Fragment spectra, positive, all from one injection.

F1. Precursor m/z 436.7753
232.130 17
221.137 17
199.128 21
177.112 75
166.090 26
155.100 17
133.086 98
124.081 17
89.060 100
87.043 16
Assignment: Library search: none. No confident formula. Small ions: 133.086 C6H13O3+, 89.060 C4H9O2+. RT = 3.4 min

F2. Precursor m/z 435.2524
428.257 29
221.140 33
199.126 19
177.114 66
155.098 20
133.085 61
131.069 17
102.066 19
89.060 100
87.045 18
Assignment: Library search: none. No confident formula. Small ions: 102.066 C3H8N3O+, 89.060 C4H9O2+. RT = 3.4 min

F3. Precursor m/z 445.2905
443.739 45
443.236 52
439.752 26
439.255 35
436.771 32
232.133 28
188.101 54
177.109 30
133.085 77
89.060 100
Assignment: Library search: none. No confident formula. Small ions: 133.085 C6H13O3+, 89.060 C4H9O2+. RT = 3.4 min

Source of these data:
Species: Homo sapiens
Mass spectrometer: maXis
Study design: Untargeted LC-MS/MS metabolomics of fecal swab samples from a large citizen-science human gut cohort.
Material: feces
Extract: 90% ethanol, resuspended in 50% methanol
Clinical group: healthy
Study: AmericanGut3K dataset
Tags: Fecal
